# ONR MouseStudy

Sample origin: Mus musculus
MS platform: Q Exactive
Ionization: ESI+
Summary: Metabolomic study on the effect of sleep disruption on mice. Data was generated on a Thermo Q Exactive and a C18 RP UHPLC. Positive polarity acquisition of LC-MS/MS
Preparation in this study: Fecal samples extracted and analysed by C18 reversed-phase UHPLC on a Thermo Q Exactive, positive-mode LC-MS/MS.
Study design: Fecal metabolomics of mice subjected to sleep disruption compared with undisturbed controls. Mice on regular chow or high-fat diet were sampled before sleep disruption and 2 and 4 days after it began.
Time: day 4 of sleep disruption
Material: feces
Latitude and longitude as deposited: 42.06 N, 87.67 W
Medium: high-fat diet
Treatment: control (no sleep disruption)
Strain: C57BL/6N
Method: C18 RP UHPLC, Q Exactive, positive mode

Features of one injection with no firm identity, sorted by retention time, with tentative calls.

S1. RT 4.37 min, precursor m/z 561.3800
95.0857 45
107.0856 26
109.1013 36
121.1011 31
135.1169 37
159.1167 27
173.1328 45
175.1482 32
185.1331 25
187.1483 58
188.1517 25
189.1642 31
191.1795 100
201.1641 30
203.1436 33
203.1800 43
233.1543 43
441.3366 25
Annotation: Ion formula probably C33H53O7+. (p = 0.69).
Assigned peaks: m/z 95.0857 C7H11+; m/z 107.0856 C8H11+; m/z 109.1013 C8H13+; m/z 135.1169 C10H15+; m/z 159.1167 C12H15+; m/z 173.1328 C13H17+; m/z 175.1482 C13H19+; m/z 185.1331 C14H17+; m/z 187.1483 C14H19+; m/z 189.1642 C14H21+; m/z 191.1795 C14H23+; m/z 201.1641 C15H21+; m/z 203.1436 C14H19O+; m/z 203.1800 C15H23+; m/z 233.1543 C15H21O2+; m/z 441.3366 C29H45O3+

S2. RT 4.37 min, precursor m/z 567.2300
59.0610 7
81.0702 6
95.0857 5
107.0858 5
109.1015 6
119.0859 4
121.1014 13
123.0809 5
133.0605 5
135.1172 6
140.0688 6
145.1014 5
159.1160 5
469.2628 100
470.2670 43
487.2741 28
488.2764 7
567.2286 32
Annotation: Losses from the precursor: SO3 to 487.2741. Fragments with one fitting formula: 145.1014 C11H13+, 135.1172 C10H15+, 109.1015 C8H13+, 107.0858 C8H11+, 95.0857 C7H11+, 81.0702 C6H9+, 59.0610 C2H7N2+. No confident formula. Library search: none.

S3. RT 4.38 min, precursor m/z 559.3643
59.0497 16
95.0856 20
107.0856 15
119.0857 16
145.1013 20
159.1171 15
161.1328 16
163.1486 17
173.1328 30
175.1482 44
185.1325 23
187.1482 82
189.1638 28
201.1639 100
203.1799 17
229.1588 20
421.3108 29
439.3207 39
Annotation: Likely formula C33H50O7 ([M+H]+, ion C33H51O7+). (p = 0.88).
Assigned peaks: m/z 59.0497 C3H7O+; m/z 95.0856 C7H11+; m/z 107.0856 C8H11+; m/z 119.0857 C9H11+; m/z 145.1013 C11H13+; m/z 159.1171 C12H15+; m/z 161.1328 C12H17+; m/z 163.1486 C12H19+; m/z 173.1328 C13H17+; m/z 175.1482 C13H19+; m/z 185.1325 C14H17+; m/z 187.1482 C14H19+; m/z 189.1638 C14H21+; m/z 201.1639 C15H21+; m/z 203.1799 C15H23+; m/z 229.1588 C16H21O+; m/z 421.3108 C29H41O2+; m/z 439.3207 C29H43O3+

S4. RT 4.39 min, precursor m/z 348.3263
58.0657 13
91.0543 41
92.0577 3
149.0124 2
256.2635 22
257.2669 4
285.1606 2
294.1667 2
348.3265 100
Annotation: Likely formula C23H42NO ([M]+, ion C23H42NO+). (p = 0.87).
Chance of each structure for C23H42NO [M]+: 16% CCCCCCCCCCCCC(O)C[N+](C)(C)Cc1ccccc1 (in silico); 84% something else
Assigned peaks: m/z 58.0657 C3H8N+; m/z 91.0543 C7H7+; m/z 256.2635 C16H34NO+ (loss of C7H8); m/z 348.3265 precursor

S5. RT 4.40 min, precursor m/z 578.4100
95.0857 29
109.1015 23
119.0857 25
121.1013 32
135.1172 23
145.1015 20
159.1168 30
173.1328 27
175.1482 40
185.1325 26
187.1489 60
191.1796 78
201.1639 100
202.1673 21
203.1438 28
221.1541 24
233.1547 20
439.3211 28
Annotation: Fragments with one fitting formula: 173.1328 C13H17+, 159.1168 C12H15+, 145.1015 C11H13+, 135.1172 C10H15+, 119.0857 C9H11+, 109.1015 C8H13+, 95.0857 C7H11+. No confident formula. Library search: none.

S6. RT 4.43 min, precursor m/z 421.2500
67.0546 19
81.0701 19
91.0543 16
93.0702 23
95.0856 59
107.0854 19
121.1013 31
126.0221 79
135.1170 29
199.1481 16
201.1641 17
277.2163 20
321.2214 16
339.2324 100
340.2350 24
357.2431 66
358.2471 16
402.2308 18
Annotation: Fragments with one fitting formula: 135.1170 C10H15+, 107.0854 C8H11+, 95.0856 C7H11+, 93.0702 C7H9+, 91.0543 C7H7+, 81.0701 C6H9+, 67.0546 C5H7+. Possible markers: 91.0543 (benzyl or tropylium). Tentative formulas, best first: C24H38O4P+ (score 0.18, explains 91%); C26H33N2O3+ (score 0.13, explains 91%). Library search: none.

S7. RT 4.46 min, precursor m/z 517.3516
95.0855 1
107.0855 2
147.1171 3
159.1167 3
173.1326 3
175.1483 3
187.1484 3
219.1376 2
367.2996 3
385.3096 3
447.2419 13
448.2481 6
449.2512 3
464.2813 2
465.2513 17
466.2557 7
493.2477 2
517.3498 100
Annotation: Ion formula probably C29H50NaO6+. This ion alone may not settle the call.

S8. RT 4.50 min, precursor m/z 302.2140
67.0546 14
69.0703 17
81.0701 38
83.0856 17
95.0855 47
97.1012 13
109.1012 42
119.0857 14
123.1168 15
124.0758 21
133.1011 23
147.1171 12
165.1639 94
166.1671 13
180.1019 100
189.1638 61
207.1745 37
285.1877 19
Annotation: Ion formula probably C16H32NO2S+. A better scan would help confirm this. (p = 0.76).
Assigned peaks: m/z 67.0546 C5H7+; m/z 69.0703 C5H9+; m/z 81.0701 C6H9+; m/z 83.0856 C6H11+; m/z 95.0855 C7H11+; m/z 97.1012 C7H13+; m/z 109.1012 C8H13+; m/z 119.0857 C9H11+; m/z 123.1168 C9H15+; m/z 124.0758 C7H10NO+; m/z 133.1011 C10H13+; m/z 147.1171 C11H15+; m/z 165.1639 C12H21+; m/z 189.1638 C14H21+; m/z 207.1745 C14H23O+ (loss of C2H9NOS); m/z 285.1877 C16H29O2S+ (loss of NH3)

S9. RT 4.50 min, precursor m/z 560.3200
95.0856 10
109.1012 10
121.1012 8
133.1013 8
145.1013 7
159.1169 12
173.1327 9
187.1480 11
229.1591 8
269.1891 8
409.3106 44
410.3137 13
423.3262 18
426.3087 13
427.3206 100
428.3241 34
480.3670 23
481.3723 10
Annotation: Composition C28H50NO8S+; not identified further.

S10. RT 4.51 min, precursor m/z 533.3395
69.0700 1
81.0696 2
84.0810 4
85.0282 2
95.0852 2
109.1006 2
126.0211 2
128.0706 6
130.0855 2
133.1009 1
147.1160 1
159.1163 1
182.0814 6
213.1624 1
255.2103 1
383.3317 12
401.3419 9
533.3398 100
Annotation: Fragments with one fitting formula: 159.1163 C12H15+, 133.1009 C10H13+, 109.1006 C8H13+, 95.0852 C7H11+, 85.0282 C4H5O2+, 84.0810 C5H10N+, 81.0696 C6H9+, 69.0700 C5H9+. Possible markers: 84.0810 (lysine or pipecolate immonium). Tentative formulas, best first: C30H49N2O4S+ (score 0.32, explains 97%); C33H45N2O4+ (score 0.10, explains 97%). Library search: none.

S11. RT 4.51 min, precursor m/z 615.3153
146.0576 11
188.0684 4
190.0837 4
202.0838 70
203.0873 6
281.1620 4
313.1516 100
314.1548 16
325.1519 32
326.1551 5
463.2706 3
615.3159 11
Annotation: Likely Urobilinogen, CCC1=C(C)C(Cc2[nH]c(Cc3[nH]c(CC4NC(=O)C(C)=C4CC)c(C)c3CCC(=O)O)c(CCC(=O)O)c2C)NC1=O (C33H44N4O6, [M+Na]+). (p = 0.73).
Chance of each structure for C33H44N4O6 [M+Na]+: 73% Urobilinogen, CCC1=C(C)C(Cc2[nH]c(Cc3[nH]c(CC4NC(=O)C(C)=C4CC)c(C)c3CCC(=O)O)c(CCC(=O)O)c2C)NC1=O; 8% CCC1=C(C)C(Cc2[nH]c(Cc3[nH]c(CC4NC(=O)C(CC)=C4C)c(C)c3CCC(=O)O)c(CCC(=O)O)c2C)NC1=O; 19% something else
Assigned peaks: m/z 146.0576 C7H9NNaO+; m/z 188.0684 C9H11NNaO2+; m/z 190.0837 C9H13NNaO2+; m/z 202.0838 C10H13NNaO2+; m/z 615.3159 precursor

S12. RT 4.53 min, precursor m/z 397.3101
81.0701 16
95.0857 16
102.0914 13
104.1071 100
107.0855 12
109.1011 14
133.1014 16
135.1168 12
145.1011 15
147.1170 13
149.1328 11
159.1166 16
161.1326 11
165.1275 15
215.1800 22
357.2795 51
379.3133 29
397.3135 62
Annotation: Fragments with one fitting formula: 161.1326 C12H17+, 159.1166 C12H15+, 149.1328 C11H17+, 147.1170 C11H15+, 145.1011 C11H13+, 135.1168 C10H15+, 133.1014 C10H13+, 109.1011 C8H13+, 107.0855 C8H11+, 104.1071 C5H14NO+, 95.0857 C7H11+, 81.0701 C6H9+. Possible markers: 104.1071 (choline). No confident formula. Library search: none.

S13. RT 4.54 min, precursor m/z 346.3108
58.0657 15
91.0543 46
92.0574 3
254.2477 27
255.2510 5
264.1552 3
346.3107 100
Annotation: [M]+ of C23H40NO; a weak lead is CC(=O)CCCCCCCCCCCC[N+](C)(C)Cc1ccccc1 or something close to it. (p = 0.61).
Chance of each structure for C23H40NO [M]+: 61% CC(=O)CCCCCCCCCCCC[N+](C)(C)Cc1ccccc1; 39% something else
Assigned peaks: m/z 58.0657 C3H8N+; m/z 91.0543 C7H7+; m/z 254.2477 C16H32NO+ (loss of C7H8); m/z 346.3107 precursor

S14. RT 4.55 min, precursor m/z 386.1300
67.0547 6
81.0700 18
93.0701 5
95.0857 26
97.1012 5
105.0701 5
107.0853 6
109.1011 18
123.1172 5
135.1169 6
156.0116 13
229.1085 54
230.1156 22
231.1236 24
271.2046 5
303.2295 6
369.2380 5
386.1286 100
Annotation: Likely formula C18H19N5O3S ([M+H]+, ion C18H20N5O3S+). (p = 0.90).
Chance of each structure for C18H19N5O3S [M+H]+: 16% Nc1ccc(S(=O)(=O)Nc2nc3ccccc3nc2N2CCOCC2)cc1; 84% something else
Assigned peaks: m/z 67.0547 C5H7+; m/z 81.0700 C6H9+; m/z 93.0701 C7H9+; m/z 95.0857 C7H11+; m/z 97.1012 C7H13+; m/z 105.0701 C8H9+; m/z 107.0853 C8H11+; m/z 109.1011 C8H13+; m/z 123.1172 C9H15+; m/z 135.1169 C10H15+; m/z 156.0116 C6H6NO2S+; m/z 229.1085 C12H13N4O+; m/z 230.1156 C12H14N4O+•; m/z 231.1236 C12H15N4O+; m/z 386.1286 precursor

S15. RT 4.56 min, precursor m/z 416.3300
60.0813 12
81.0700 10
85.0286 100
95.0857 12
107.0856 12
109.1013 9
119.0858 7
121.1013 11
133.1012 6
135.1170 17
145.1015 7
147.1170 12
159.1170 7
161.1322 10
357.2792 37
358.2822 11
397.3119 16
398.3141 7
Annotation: Fragments with one fitting formula: 161.1322 C12H17+, 159.1170 C12H15+, 147.1170 C11H15+, 145.1015 C11H13+, 135.1170 C10H15+, 133.1012 C10H13+, 119.0858 C9H11+, 109.1013 C8H13+, 107.0856 C8H11+, 95.0857 C7H11+, 85.0286 C4H5O2+, 81.0700 C6H9+, 60.0813 C3H10N+. Possible markers: 85.0286 (the acylcarnitine marker). No confident formula. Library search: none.
